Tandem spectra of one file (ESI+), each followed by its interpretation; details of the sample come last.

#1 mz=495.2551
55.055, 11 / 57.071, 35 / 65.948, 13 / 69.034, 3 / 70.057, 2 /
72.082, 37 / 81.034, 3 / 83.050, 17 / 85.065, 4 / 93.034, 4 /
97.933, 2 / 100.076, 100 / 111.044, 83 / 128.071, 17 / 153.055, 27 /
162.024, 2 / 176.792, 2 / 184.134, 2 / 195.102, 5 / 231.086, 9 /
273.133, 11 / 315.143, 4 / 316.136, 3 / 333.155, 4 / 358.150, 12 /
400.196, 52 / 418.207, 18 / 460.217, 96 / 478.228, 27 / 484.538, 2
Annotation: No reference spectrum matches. Formula: undetermined. Small ions: 153.055 C8H9O3+, 128.071 C6H10NO2+, 111.044 C6H7O2+, 100.076 C5H10NO+. It comes off at 3.3 min.

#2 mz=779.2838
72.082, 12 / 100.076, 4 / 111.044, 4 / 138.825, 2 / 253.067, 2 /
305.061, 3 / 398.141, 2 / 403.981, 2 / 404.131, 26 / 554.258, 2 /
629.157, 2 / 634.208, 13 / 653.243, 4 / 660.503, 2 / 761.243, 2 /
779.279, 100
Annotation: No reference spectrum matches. Formula: undetermined. Small ions: 111.044 C6H7O2+, 100.076 C5H10NO+. It comes off at 3.0 min.

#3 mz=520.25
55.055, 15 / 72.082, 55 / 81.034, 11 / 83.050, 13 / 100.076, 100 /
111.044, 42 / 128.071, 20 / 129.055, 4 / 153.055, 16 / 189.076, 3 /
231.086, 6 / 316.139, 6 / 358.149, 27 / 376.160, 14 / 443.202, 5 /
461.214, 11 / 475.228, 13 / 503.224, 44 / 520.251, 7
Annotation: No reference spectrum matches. Formula: undetermined. Small ions: 153.055 C8H9O3+, 128.071 C6H10NO2+, 111.044 C6H7O2+, 100.076 C5H10NO+, 83.050 C5H7O+. It comes off at 3.0 min.

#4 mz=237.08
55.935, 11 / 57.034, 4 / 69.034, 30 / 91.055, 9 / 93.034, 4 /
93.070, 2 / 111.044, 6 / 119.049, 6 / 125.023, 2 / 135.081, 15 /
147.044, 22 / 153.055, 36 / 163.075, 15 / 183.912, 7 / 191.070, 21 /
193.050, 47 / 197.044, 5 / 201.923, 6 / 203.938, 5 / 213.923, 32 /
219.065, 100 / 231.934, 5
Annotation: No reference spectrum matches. Formula: undetermined. Small ions: 135.081 C9H11O+, 91.055 C7H7+. It comes off at 3.0 min.

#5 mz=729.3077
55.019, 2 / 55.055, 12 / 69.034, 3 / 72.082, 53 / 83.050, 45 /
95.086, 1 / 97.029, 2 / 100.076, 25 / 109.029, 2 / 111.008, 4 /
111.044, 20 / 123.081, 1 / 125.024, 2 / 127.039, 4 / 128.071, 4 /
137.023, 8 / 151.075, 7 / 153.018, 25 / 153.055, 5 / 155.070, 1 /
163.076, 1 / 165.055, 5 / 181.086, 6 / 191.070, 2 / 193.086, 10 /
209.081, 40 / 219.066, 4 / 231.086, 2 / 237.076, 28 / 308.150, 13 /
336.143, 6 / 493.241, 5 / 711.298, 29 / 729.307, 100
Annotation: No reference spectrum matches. Formula: undetermined. Small ions: 153.055 C8H9O3+, 153.018 C7H5O4+, 128.071 C6H10NO2+, 127.039 C6H7O3+, 111.044 C6H7O2+, 111.008 C5H3O3+, 100.076 C5H10NO+. It comes off at 3.2 min.

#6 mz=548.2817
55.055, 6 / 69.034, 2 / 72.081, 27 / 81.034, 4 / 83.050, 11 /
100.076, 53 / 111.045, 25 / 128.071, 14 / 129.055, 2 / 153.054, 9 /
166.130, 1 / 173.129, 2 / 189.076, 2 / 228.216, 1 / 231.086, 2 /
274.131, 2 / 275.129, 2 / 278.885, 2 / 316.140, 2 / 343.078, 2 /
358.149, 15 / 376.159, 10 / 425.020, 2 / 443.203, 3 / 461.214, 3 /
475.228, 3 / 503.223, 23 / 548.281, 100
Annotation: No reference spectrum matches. Formula: undetermined. Small ions: 128.071 C6H10NO2+, 111.045 C6H7O2+, 100.076 C5H10NO+, 83.050 C5H7O+, 81.034 C5H5O+. It comes off at 3.0 min.

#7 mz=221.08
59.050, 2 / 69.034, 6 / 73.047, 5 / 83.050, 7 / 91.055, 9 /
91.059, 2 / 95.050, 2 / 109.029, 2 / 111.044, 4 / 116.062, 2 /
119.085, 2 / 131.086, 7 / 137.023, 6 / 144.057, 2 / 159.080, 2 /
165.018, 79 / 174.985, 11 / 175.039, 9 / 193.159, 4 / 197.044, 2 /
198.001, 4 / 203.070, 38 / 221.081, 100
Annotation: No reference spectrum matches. Formula: undetermined. Small ions: 165.018 C8H5O4+, 131.086 C10H11+, 111.044 C6H7O2+, 91.055 C7H7+, 83.050 C5H7O+. It comes off at 3.4 min.

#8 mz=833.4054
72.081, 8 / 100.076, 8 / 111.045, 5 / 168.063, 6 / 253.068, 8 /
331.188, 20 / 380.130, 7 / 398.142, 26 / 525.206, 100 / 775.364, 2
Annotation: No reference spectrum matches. Formula: undetermined. Small ions: 111.045 C6H7O2+, 100.076 C5H10NO+. It comes off at 3.2 min.

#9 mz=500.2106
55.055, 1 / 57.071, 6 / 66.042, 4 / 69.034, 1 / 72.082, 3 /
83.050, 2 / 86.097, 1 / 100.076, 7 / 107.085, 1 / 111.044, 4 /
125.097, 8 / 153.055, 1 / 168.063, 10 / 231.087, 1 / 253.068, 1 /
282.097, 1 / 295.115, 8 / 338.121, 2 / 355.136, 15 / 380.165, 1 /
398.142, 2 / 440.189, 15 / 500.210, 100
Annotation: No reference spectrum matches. Formula: undetermined. Small ions: 153.055 C8H9O3+, 125.097 C8H13O+, 111.044 C6H7O2+, 100.076 C5H10NO+, 83.050 C5H7O+. It comes off at 3.3 min.

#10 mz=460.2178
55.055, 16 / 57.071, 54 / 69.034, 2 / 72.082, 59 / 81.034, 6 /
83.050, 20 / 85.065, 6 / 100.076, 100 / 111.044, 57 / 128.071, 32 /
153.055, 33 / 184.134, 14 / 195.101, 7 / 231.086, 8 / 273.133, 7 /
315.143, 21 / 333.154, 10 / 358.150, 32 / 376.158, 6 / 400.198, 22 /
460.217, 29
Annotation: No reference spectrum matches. Formula: undetermined. Small ions: 153.055 C8H9O3+, 128.071 C6H10NO2+, 111.044 C6H7O2+, 100.076 C5H10NO+, 85.065 C5H9O+, 81.034 C5H5O+. It comes off at 3.2 min.

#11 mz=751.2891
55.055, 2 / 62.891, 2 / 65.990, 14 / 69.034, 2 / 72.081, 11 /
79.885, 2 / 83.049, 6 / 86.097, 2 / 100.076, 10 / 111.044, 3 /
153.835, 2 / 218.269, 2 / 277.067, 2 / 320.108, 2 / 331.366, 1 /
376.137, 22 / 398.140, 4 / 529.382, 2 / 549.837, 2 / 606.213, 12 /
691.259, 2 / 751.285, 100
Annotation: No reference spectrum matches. Formula: undetermined. Small ions: 111.044 C6H7O2+, 100.076 C5H10NO+, 83.049 C5H7O+, 72.081 C4H10N+, 69.034 C4H5O+. It comes off at 3.2 min.

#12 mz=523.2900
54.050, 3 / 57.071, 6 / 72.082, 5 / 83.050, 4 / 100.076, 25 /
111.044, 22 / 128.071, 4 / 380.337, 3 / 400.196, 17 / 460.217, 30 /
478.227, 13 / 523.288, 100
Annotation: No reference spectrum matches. Formula: undetermined. Small ions: 128.071 C6H10NO2+, 111.044 C6H7O2+, 100.076 C5H10NO+, 83.050 C5H7O+. It comes off at 3.3 min.

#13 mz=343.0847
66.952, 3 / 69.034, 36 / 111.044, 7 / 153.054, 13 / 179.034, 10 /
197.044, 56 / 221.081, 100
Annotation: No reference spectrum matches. Formula: undetermined. Small ions: 153.054 C8H9O3+, 111.044 C6H7O2+. It comes off at 3.2 min.

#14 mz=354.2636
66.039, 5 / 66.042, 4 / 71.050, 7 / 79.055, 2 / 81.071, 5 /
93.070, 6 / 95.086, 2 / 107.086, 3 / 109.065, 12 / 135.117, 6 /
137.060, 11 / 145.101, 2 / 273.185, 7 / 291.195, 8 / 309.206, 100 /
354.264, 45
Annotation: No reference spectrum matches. Formula: undetermined. Small ions: 109.065 C7H9O+, 93.070 C7H9+. It comes off at 3.2 min.

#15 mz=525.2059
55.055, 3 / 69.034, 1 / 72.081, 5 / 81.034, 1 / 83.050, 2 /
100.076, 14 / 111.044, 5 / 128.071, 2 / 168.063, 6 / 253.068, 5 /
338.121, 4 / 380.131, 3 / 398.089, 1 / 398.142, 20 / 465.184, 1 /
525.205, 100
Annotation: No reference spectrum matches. Formula: undetermined. Small ions: 128.071 C6H10NO2+, 111.044 C6H7O2+, 100.076 C5H10NO+, 83.050 C5H7O+, 69.034 C4H5O+. It comes off at 3.1 min.

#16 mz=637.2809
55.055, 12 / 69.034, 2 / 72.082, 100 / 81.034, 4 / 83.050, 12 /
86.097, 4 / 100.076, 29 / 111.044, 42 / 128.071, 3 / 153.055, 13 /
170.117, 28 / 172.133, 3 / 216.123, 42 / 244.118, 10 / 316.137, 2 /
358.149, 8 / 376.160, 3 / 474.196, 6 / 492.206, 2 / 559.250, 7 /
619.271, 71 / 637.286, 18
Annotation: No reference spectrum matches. Formula: undetermined. Small ions: 153.055 C8H9O3+, 111.044 C6H7O2+, 100.076 C5H10NO+, 83.050 C5H7O+. It comes off at 3.0 min.

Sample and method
Sample origin: Curvularia lunata
MS platform: Q Exactive Plus
Preparation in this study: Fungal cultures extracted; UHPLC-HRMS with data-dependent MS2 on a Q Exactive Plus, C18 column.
Method: UHPLC-HRMS ddMS2 C18 Q Exactive Plus
Project: environmental fungi dataset 01
